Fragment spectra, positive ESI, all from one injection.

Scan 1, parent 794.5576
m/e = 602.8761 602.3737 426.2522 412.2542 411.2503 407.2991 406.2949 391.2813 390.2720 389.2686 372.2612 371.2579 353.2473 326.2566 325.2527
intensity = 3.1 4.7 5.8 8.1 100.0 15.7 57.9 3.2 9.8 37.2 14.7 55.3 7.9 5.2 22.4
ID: Best ion formula, uncertain: C48H76NO8+. Another ion of the same compound would help confirm this. tR 5.2 min.
Peak formulas, by exact mass: m/z 325.2527 C23H33O+; m/z 353.2473 C24H33O2+; m/z 371.2579 C24H35O3+; m/z 389.2686 C24H37O4+; m/z 406.2949 C24H40NO4+; m/z 411.2503 C26H35O4+

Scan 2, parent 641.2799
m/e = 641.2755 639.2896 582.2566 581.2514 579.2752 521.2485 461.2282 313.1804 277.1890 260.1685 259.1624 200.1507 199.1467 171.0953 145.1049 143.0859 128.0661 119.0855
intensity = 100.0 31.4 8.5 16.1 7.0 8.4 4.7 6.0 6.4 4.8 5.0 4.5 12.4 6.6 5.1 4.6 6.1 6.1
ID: Best ion formula, uncertain: C29H46NaO14+. This scan alone may not settle the call. tR 5.3 min.

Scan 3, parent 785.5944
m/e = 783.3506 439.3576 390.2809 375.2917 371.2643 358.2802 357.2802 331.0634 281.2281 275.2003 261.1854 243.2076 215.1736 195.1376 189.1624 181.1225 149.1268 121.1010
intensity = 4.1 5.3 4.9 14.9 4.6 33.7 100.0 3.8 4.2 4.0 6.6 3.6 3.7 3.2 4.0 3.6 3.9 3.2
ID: The ion is C48H81O8+. This scan alone may not settle the call. tR 5.4 min.

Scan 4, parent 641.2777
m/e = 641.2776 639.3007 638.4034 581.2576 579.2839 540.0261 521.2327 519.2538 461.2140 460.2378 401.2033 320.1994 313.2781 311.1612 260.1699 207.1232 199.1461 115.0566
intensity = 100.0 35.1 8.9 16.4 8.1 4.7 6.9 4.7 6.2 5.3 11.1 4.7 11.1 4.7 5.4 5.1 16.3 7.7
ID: Best ion formula, uncertain: C29H46NaO14+. This scan alone may not settle the call. tR 5.3 min.

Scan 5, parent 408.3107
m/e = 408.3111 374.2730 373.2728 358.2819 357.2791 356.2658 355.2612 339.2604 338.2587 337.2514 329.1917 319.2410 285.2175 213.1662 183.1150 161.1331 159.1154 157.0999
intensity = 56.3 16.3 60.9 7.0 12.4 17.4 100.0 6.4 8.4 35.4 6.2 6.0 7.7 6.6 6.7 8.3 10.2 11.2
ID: Tentatively 7alpha-hydroxy-3-oxo-5beta-cholan-24-oate, CC(CCC(=O)O)C1CCC2C3C(O)CC4CC(=O)CCC4(C)C3CCC12C or a related isomer (C24H38O4, [M+NH4]+). tR 5.5 min.
Peak formulas, by exact mass: m/z 157.0999 C12H13+; m/z 159.1154 C12H15+; m/z 319.2410 C24H31+ (H11NO4 lost); m/z 337.2514 C24H33O+ (H9NO3 lost); m/z 355.2612 C24H35O2+ (2 H2O + NH3 lost); m/z 373.2728 C24H37O3+ (H2O + NH3 lost); m/z 408.3111 precursor
Candidates for C24H38O4 [M+NH4]+, with the chance of each: 7alpha-hydroxy-3-oxo-5beta-cholan-24-oate, CC(CCC(=O)O)C1CCC2C3C(O)CC4CC(=O)CCC4(C)C3CCC12C: 39%; 12alpha-hydroxy-3-oxo-5beta-cholan-24-oate, CC(CCC(=O)O)C1CCC2C3CCC4CC(=O)CCC4(C)C3CC(O)C12C: 24%; 3beta-Hydroxy-11-oxo-5beta-cholan-24-oic Acid, CC(CCC(=O)O)C1CCC2C3CCC4CC(O)CCC4(C)C3C(=O)CC12C: 6%; CC(CCC(=O)O)C1CCC2C3CC(=O)C4CC(O)CCC4(C)C3CCC12C: 5%; not listed: 26%

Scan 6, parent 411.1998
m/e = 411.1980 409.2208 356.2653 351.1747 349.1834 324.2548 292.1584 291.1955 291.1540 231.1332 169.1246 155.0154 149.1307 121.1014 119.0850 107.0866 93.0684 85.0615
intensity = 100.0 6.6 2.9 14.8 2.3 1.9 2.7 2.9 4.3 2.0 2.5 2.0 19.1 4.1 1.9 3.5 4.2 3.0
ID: The ion is C19H32NaO8+. This scan alone may not settle the call. tR 5.3 min.

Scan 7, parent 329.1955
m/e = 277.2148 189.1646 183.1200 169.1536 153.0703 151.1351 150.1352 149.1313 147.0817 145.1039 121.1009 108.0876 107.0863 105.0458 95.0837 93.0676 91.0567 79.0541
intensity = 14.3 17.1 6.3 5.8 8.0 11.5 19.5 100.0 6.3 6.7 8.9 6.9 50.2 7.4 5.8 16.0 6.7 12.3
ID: Best ion formula, uncertain: C17H29O6+. This scan alone may not settle the call. tR 5.3 min.

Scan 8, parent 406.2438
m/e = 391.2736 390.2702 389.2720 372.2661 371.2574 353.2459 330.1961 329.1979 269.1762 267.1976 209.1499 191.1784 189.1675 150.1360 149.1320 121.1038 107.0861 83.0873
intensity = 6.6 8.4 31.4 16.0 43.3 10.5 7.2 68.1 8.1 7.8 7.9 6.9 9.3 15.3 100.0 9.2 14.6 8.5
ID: Best ion formula, uncertain: C19H36NO8+. This scan alone may not settle the call. tR 5.3 min.

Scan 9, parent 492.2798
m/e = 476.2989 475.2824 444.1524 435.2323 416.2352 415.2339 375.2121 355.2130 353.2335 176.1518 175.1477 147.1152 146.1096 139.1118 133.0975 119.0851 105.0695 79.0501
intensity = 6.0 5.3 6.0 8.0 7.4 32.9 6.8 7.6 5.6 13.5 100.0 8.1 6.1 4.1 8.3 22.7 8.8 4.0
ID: Ion C23H42NO10+, likely [M+NH4]+ of C23H38O10; structure open. This scan alone may not settle the call. tR 5.5 min.
Peak formulas, by exact mass: m/z 105.0695 C8H9+; m/z 119.0851 C9H11+; m/z 139.1118 C9H15O+; m/z 147.1152 C11H15+; m/z 175.1477 C13H19+

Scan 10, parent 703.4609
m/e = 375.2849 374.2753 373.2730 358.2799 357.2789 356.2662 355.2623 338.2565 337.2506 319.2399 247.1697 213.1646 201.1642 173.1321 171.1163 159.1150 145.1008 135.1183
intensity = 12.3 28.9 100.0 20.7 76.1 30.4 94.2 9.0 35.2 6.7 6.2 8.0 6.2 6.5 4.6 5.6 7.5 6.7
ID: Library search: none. Formula: undetermined. By mass alone: 173.1321 C13H17+, 145.1008 C11H13+. tR 5.5 min.

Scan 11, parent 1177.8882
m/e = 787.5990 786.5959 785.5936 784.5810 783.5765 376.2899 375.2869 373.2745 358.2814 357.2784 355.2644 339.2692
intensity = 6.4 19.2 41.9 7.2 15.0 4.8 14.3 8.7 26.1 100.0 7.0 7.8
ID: Best ion formula, uncertain: C71H122N2O9P+. This scan alone may not settle the call. tR 5.5 min.
Peak formulas, by exact mass: m/z 357.2784 C24H37O2+; m/z 375.2869 C24H39O3+

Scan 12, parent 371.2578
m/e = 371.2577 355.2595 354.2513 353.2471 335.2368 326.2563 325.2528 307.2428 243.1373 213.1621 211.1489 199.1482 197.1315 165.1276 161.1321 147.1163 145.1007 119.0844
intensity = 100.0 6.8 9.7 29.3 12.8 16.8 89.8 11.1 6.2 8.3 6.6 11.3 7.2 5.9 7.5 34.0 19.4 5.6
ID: The ion is C24H35O3+. tR 5.2 min.

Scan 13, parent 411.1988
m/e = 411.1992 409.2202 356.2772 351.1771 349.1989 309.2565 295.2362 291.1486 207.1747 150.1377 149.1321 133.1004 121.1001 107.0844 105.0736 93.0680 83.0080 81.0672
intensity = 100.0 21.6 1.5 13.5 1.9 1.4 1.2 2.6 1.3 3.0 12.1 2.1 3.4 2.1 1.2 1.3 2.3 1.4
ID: Ion C19H32NaO8+, likely [M+Na]+ of C19H32O8; structure open. tR 5.3 min.

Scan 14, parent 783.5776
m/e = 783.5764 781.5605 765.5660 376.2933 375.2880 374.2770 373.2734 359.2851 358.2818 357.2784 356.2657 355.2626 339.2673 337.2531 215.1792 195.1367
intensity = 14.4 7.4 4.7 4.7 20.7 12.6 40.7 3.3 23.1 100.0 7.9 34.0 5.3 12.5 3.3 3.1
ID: Tentatively CC(CCC(=O)O)C1CCC2C3C(O)CC4CC(OC(=O)CCC(C)C5CCC6C7C(O)CC8CC(O)CCC8(C)C7CC(O)C56C)CCC4(C)C3CCC12C or a related isomer (C48H78O8, [M+H]+). tR 5.4 min.
Peak formulas, by exact mass: m/z 339.2673 C24H35O+; m/z 355.2626 C24H35O2+; m/z 357.2784 C24H37O2+; m/z 373.2734 C24H37O3+; m/z 375.2880 C24H39O3+; m/z 765.5660 C48H77O7+ (H2O lost); m/z 783.5764 precursor
Candidates for C48H78O8 [M+H]+, with the chance of each: CC(CCC(=O)O)C1CCC2C3C(O)CC4CC(OC(=O)CCC(C)C5CCC6C7C(O)CC8CC(O)CCC8(C)C7CC(O)C56C)CCC4(C)C3CCC12C: 38%; CC(CCC(=O)OC1CCC2(C)C(C1)CC(O)C1C2CC(O)C2(C)C(C(C)CCC(=O)O)CCC12)C1CCC2C3CCC4CC(O)CCC4(C)C3CC(O)C12C: 10%; CC(CCC(=O)OC1CCC2(C)C(C1)CC(O)C1C2CC(O)C2(C)C(C(C)CCC(=O)O)CCC12)C1CCC2C3C(O)CC4CC(O)CCC4(C)C3CCC12C: 7%; not listed: 45%

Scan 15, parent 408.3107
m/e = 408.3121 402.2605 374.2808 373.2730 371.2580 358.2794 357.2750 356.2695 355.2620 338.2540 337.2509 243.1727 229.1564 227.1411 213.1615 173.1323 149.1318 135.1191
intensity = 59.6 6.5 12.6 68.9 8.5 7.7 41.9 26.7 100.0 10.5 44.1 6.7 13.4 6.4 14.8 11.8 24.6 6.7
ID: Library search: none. Candidate ion formulas, none certain: C24H42NO4+ (51% of fragment height). Under C24H42NO4+: fragments: 373.2730 C24H37O3+, 355.2620 C24H35O2+, 337.2509 C24H33O+, 173.1323 C13H17+, 149.1318 C11H17+. Losses from the precursor: H2O + NH3 to 373.2730. tR 5.4 min.

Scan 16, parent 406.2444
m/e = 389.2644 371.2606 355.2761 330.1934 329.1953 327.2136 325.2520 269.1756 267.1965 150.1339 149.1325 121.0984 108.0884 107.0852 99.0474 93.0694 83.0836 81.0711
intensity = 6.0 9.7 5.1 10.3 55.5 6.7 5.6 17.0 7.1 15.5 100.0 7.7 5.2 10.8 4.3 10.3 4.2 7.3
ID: Ion C19H36NO8+, likely [M+NH4]+ of C19H32O8; structure open. This scan alone may not settle the call. tR 5.3 min.
Peak formulas, by exact mass: m/z 93.0694 C7H9+; m/z 107.0852 C8H11+; m/z 149.1325 C11H17+; m/z 269.1756 C18H23NO+•; m/z 329.1953 C17H29O6+ (C2H7NO2 lost)
Candidates for C19H32O8 [M+NH4]+, with the chance of each: CCC=CCC1C(CC(=O)OC)CCC1OC1OC(CO)C(O)C(O)C1O: 10%; CCC=CCC1CCCC(C(=O)OC)C1OC1OC(CO)C(O)C(O)C1O: 4%; Rehmaionoside C, CC(=O)C=CC1(O)C(C)(C)CCCC1(C)OC1OC(CO)C(O)C(O)C1O: 3%; not listed: 83%

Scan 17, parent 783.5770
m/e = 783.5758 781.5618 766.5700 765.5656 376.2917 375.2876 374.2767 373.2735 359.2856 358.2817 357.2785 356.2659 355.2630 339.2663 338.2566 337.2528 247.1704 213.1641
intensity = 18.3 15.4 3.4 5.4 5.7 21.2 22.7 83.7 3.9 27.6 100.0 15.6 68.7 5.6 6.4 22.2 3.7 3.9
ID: Tentatively CC(CCC(=O)O)C1CCC2C3C(O)CC4CC(OC(=O)CCC(C)C5CCC6C7C(O)CC8CC(O)CCC8(C)C7CC(O)C56C)CCC4(C)C3CCC12C or a related isomer (C48H78O8, [M+H]+). tR 5.5 min.
Peak formulas, by exact mass: m/z 339.2663 C24H35O+; m/z 355.2630 C24H35O2+; m/z 357.2785 C24H37O2+; m/z 373.2735 C24H37O3+; m/z 375.2876 C24H39O3+; m/z 765.5656 C48H77O7+ (H2O lost); m/z 783.5758 precursor
Candidates for C48H78O8 [M+H]+, with the chance of each: CC(CCC(=O)O)C1CCC2C3C(O)CC4CC(OC(=O)CCC(C)C5CCC6C7C(O)CC8CC(O)CCC8(C)C7CC(O)C56C)CCC4(C)C3CCC12C: 38%; CC(CCC(=O)OC1CCC2(C)C(C1)CC(O)C1C2CC(O)C2(C)C(C(C)CCC(=O)O)CCC12)C1CCC2C3CCC4CC(O)CCC4(C)C3CC(O)C12C: 10%; CC(CCC(=O)OC1CCC2(C)C(C1)CC(O)C1C2CC(O)C2(C)C(C(C)CCC(=O)O)CCC12)C1CCC2C3C(O)CC4CC(O)CCC4(C)C3CCC12C: 7%; not listed: 45%

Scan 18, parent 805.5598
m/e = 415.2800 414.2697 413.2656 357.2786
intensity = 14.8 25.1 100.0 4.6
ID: Best ion formula, uncertain: C48H78NaO8+. Another ion of the same compound would help confirm this. tR 5.5 min.
Peak formulas, by exact mass: m/z 357.2786 C24H37O2+; m/z 415.2800 C24H40NaO4+

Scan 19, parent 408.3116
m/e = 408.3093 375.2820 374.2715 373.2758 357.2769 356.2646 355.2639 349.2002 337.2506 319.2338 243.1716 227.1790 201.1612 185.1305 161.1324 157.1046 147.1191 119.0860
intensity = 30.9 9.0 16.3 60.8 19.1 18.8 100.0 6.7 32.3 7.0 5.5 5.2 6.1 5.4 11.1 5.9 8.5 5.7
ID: The ion is C24H42NO4+. This scan alone may not settle the call. tR 5.5 min.

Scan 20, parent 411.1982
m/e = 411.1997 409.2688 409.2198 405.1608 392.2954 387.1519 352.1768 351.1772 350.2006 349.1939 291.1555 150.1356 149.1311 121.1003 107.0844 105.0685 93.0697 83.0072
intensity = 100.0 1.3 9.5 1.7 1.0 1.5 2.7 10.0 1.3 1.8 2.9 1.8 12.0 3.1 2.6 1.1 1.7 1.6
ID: Best ion formula, uncertain: C19H32NaO8+. This scan alone may not settle the call. tR 5.3 min.
Peak formulas, by exact mass: m/z 93.0697 C7H9+; m/z 105.0685 C8H9+; m/z 107.0844 C8H11+; m/z 121.1003 C9H13+; m/z 149.1311 C11H17+; m/z 291.1555 C15H24NaO4+ (C4H8O4 lost); m/z 351.1772 C17H28NaO6+ (C2H4O2 lost); m/z 411.1997 precursor

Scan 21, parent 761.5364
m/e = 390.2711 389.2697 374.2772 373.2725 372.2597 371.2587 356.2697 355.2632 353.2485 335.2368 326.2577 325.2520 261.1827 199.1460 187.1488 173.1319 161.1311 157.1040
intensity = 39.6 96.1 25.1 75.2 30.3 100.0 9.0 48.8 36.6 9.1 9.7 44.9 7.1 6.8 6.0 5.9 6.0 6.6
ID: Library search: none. Formula: undetermined. By mass alone: 173.1319 C13H17+, 161.1311 C12H17+. tR 5.2 min.

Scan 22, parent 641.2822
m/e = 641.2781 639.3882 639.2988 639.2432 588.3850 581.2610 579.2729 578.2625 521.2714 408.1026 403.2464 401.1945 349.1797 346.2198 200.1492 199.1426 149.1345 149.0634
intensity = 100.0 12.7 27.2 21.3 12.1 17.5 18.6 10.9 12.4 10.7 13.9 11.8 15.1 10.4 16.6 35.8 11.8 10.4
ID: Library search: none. Formula: undetermined. Losses from the precursor: C2H4O2 to 581.2610. tR 5.3 min.

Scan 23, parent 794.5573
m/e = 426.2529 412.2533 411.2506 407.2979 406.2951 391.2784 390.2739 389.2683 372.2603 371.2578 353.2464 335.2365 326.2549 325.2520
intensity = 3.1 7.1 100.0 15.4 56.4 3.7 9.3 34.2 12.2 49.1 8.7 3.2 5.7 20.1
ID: Best ion formula, uncertain: C48H76NO8+. Another ion of the same compound would help confirm this. tR 5.2 min.
Peak formulas, by exact mass: m/z 325.2520 C23H33O+; m/z 353.2464 C24H33O2+; m/z 371.2578 C24H35O3+; m/z 389.2683 C24H37O4+; m/z 406.2951 C24H40NO4+; m/z 411.2506 C26H35O4+

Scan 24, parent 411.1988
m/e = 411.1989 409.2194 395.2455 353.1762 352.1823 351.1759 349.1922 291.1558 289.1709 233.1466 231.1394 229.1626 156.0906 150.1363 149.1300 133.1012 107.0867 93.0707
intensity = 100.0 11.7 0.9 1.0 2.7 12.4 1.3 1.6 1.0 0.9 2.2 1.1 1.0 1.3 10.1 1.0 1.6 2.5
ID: The ion is C19H32NaO8+. This scan alone may not settle the call. tR 5.3 min.
Peak formulas, by exact mass: m/z 133.1012 C10H13+; m/z 291.1558 C15H24NaO4+ (C4H8O4 lost); m/z 351.1759 C17H28NaO6+ (C2H4O2 lost); m/z 411.1989 precursor

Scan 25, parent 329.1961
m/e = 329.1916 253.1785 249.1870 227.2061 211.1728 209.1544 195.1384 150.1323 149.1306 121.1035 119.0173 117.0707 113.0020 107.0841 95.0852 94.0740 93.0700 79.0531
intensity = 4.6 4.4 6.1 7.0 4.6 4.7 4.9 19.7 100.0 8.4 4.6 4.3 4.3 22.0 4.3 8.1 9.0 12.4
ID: The ion is C17H29O6+. This scan alone may not settle the call. Some main peaks are unassigned, so the spectrum may be mixed. tR 5.3 min.

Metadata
Organism or sample type: Homo sapiens
Instrument: maXis impact HD
Study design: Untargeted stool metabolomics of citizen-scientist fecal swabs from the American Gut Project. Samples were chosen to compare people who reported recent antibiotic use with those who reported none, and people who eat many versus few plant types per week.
Material: stool (fecal swab)
Extract: 90% ethanol-water
Method: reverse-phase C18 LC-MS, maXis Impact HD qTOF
Project: American Gut Phase 1 - Metabolomics
